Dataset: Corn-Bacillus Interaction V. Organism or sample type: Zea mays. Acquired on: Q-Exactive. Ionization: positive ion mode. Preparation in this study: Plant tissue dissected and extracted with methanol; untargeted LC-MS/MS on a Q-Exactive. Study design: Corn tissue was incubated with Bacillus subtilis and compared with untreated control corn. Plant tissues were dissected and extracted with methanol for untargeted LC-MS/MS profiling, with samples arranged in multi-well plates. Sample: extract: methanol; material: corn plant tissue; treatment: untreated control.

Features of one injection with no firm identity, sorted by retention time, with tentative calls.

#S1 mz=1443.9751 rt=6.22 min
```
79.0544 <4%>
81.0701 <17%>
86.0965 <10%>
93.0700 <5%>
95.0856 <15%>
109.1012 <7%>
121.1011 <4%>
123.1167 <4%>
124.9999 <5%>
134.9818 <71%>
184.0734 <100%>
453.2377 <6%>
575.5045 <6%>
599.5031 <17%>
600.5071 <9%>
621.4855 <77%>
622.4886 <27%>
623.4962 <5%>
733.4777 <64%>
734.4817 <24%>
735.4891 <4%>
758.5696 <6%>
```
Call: Fragments with one fitting formula: 109.1012 C8H13+, 95.0856 C7H11+, 86.0965 C5H12N+, 81.0701 C6H9+.

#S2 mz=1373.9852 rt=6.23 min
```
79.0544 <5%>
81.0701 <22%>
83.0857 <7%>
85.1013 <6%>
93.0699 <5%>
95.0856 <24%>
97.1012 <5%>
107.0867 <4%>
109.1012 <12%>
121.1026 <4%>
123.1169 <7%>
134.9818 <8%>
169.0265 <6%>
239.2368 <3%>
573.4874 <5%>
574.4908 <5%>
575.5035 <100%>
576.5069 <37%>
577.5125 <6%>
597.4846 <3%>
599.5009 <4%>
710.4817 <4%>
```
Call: Best ion formula, uncertain: C76H143O16P2+. Much of the strong signal is not assigned to this ion.

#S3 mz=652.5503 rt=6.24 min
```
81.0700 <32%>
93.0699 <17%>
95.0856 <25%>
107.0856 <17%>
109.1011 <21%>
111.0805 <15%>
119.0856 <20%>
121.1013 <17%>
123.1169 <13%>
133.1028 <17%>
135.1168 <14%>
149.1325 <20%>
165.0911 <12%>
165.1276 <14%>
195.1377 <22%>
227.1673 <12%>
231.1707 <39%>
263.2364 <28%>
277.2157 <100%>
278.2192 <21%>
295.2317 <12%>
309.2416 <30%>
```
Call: Fragments with one fitting formula: 149.1325 C11H17+, 135.1168 C10H15+, 123.1169 C9H15+, 121.1013 C9H13+, 119.0856 C9H11+, 109.1011 C8H13+, 107.0856 C8H11+, 95.0856 C7H11+, 93.0699 C7H9+, 81.0700 C6H9+.

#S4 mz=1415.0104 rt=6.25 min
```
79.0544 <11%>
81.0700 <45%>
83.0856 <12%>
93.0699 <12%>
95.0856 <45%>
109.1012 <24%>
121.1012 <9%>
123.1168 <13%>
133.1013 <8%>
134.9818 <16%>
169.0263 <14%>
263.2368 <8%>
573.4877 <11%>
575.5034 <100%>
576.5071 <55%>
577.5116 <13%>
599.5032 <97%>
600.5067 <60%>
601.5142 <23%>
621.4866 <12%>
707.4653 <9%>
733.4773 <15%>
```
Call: Fragments with one fitting formula: 133.1013 C10H13+, 123.1168 C9H15+, 121.1012 C9H13+, 109.1012 C8H13+, 95.0856 C7H11+, 93.0699 C7H9+, 83.0856 C6H11+, 81.0700 C6H9+, 79.0544 C6H7+.

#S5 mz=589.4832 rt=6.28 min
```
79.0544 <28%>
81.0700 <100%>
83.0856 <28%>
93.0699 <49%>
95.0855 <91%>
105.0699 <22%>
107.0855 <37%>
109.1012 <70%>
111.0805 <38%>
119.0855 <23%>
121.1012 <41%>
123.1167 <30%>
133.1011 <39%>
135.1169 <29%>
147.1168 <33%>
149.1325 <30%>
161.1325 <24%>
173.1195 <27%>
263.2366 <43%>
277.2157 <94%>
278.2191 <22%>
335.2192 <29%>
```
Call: Ranked ion formulas (unconfirmed): C37H65O5+, score 0.68. If C37H65O5+: peaks explained: 277.2157 C18H29O2+, 263.2366 C18H31O+, 161.1325 C12H17+, 149.1325 C11H17+, 147.1168 C11H15+, 135.1169 C10H15+, 133.1011 C10H13+, 123.1167 C9H15+, 121.1012 C9H13+, 119.0855 C9H11+, 111.0805 C7H11O+, 109.1012 C8H13+, 107.0855 C8H11+, 105.0699 C8H9+, 95.0855 C7H11+, 93.0699 C7H9+, 83.0856 C6H11+, 81.0700 C6H9+, 79.0544 C6H7+.

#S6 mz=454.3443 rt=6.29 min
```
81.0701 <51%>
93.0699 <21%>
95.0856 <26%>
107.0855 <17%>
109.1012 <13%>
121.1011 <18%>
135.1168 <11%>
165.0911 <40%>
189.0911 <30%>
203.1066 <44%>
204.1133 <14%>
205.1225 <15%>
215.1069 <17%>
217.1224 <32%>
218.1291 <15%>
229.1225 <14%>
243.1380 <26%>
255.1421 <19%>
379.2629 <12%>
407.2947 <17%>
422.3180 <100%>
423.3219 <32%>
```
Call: Mass differences fit CH4O to 422.3180. Fragments with one fitting formula: 135.1168 C10H15+, 121.1011 C9H13+, 109.1012 C8H13+, 107.0855 C8H11+, 95.0856 C7H11+, 93.0699 C7H9+, 81.0701 C6H9+.

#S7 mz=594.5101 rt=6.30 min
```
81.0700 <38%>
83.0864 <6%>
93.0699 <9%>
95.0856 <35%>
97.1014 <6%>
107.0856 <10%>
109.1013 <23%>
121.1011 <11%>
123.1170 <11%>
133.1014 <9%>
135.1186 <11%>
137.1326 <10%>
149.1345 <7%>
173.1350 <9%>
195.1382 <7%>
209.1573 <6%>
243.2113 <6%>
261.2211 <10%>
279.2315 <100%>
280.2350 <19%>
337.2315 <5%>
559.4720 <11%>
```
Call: Best ion formula, uncertain: C36H68NO5+. Confidence 0.51.
Peak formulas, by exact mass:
  559.4720 C36H63O4+ loss of H2O + NH3
  279.2315 C18H31O2+
  261.2211 C18H29O+
  243.2113 C18H27+
  195.1382 C12H19O2+
  137.1326 C10H17+
  133.1014 C10H13+
  123.1170 C9H15+
  121.1011 C9H13+
  109.1013 C8H13+
  107.0856 C8H11+
  97.1014 C7H13+
  95.0856 C7H11+
  93.0699 C7H9+
  83.0864 C6H11+
  81.0700 C6H9+

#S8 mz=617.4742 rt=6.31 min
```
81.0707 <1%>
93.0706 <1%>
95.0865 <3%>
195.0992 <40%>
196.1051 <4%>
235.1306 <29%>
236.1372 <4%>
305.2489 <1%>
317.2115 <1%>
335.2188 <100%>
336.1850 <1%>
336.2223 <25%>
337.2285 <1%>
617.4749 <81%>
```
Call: Likely formula C36H66O6 ([M+Na]+, ion C36H66NaO6+). This scan alone may not settle the call. Confidence 0.84.
Peak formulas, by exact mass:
  617.4749 C36H66NaO6+ precursor
  335.2188 C18H32NaO4+
  235.1306 C12H20NaO3+
  195.0992 C9H16NaO3+

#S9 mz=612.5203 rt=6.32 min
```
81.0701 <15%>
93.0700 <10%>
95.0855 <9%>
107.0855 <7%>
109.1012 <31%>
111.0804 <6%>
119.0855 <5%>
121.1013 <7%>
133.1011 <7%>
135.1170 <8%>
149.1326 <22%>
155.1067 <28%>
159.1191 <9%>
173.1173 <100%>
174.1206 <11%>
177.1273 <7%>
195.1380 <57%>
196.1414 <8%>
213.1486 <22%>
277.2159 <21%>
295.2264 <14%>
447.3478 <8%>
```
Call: Best ion formula, uncertain: C36H70NO6+. Confidence 0.65.
Peak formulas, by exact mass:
  295.2264 C18H31O3+
  277.2159 C18H29O2+
  213.1486 C12H21O3+
  195.1380 C12H19O2+
  177.1273 C12H17O+
  173.1173 C9H17O3+
  155.1067 C9H15O2+
  149.1326 C11H17+
  135.1170 C10H15+
  133.1011 C10H13+
  121.1013 C9H13+
  119.0855 C9H11+
  111.0804 C7H11O+
  109.1012 C8H13+
  107.0855 C8H11+
  95.0855 C7H11+
  93.0700 C7H9+
  81.0701 C6H9+

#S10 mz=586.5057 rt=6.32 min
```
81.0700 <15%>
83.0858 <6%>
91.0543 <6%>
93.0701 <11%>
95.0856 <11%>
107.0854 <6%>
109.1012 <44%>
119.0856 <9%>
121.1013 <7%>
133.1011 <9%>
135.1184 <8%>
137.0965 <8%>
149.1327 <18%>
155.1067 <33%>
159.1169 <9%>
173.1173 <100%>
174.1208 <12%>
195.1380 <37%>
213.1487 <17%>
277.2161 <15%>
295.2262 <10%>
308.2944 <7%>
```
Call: Ranked ion formulas (unconfirmed): C34H68NO6+, score 0.67. If right, neutral C34H64O6, [M+NH4]+. If C34H68NO6+: assigned ions: 308.2944 C20H38NO+, 295.2262 C18H31O3+, 277.2161 C18H29O2+, 213.1487 C12H21O3+, 195.1380 C12H19O2+, 173.1173 C9H17O3+, 159.1169 C12H15+, 155.1067 C9H15O2+, 149.1327 C11H17+, 137.0965 C9H13O+, 133.1011 C10H13+, 121.1013 C9H13+, 119.0856 C9H11+, 109.1012 C8H13+, 107.0854 C8H11+, 95.0856 C7H11+, 93.0701 C7H9+, 91.0543 C7H7+, 83.0858 C6H11+, 81.0700 C6H9+.

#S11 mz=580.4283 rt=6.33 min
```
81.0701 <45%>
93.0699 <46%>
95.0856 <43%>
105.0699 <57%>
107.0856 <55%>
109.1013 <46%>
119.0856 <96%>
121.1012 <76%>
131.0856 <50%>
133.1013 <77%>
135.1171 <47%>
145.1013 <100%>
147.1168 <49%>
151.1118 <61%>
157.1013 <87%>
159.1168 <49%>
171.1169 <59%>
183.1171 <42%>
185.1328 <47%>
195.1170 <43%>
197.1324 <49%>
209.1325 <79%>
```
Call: Fragments with one fitting formula: 171.1169 C13H15+, 159.1168 C12H15+, 157.1013 C12H13+, 147.1168 C11H15+, 145.1013 C11H13+, 135.1171 C10H15+, 133.1013 C10H13+, 131.0856 C10H11+, 121.1012 C9H13+, 119.0856 C9H11+, 109.1013 C8H13+, 107.0856 C8H11+, 105.0699 C8H9+, 95.0856 C7H11+, 93.0699 C7H9+, 81.0701 C6H9+.

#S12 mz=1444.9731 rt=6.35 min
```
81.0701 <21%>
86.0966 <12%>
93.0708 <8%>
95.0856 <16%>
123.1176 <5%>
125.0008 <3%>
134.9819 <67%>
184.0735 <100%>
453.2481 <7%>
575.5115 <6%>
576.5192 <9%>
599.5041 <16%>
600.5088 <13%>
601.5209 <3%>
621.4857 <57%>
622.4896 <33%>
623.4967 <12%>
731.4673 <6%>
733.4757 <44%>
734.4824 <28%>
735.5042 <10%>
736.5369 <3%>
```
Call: Fragments with one fitting formula: 123.1176 C9H15+, 95.0856 C7H11+, 93.0708 C7H9+, 86.0966 C5H12N+, 81.0701 C6H9+.

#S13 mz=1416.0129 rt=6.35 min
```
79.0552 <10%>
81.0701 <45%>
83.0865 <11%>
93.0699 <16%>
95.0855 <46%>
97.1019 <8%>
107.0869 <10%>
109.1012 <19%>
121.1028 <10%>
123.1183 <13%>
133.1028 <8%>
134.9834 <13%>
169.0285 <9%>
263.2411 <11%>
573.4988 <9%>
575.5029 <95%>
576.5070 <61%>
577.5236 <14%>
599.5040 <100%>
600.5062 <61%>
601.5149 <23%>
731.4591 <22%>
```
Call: Fragments with one fitting formula: 109.1012 C8H13+, 97.1019 C7H13+, 95.0855 C7H11+, 93.0699 C7H9+, 83.0865 C6H11+, 81.0701 C6H9+, 79.0552 C6H7+.

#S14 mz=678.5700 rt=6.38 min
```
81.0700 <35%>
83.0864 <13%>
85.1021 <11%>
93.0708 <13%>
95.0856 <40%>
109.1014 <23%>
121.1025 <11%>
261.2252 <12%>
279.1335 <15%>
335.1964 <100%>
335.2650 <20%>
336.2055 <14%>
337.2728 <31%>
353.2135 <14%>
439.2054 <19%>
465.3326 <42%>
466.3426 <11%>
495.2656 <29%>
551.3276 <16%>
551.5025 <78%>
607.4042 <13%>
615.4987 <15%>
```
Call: Fragments with one fitting formula: 109.1014 C8H13+, 95.0856 C7H11+, 93.0708 C7H9+, 85.1021 C6H13+, 83.0864 C6H11+, 81.0700 C6H9+.

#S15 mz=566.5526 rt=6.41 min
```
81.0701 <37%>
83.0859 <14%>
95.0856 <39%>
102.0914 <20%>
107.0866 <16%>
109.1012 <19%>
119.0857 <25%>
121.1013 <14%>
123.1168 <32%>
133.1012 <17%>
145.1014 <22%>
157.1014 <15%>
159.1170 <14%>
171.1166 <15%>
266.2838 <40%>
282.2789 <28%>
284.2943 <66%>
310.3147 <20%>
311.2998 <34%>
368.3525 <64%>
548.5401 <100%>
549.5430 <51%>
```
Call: Likely formula C36H71NO3 ([M+H]+, ion C36H72NO3+). Likely class: Sphingolipids. Confidence 0.82.
Peak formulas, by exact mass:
  548.5401 C36H70NO2+ loss of H2O
  368.3525 C23H46NO2+
  284.2943 C18H38NO+
  282.2789 C18H36NO+
  266.2838 C18H36N+
  171.1166 C13H15+
  159.1170 C12H15+
  157.1014 C12H13+
  145.1014 C11H13+
  133.1012 C10H13+
  123.1168 C9H15+
  121.1013 C9H13+
  119.0857 C9H11+
  109.1012 C8H13+
  107.0866 C8H11+
  102.0914 C5H12NO+
  95.0856 C7H11+
  83.0859 C6H11+
  81.0701 C6H9+
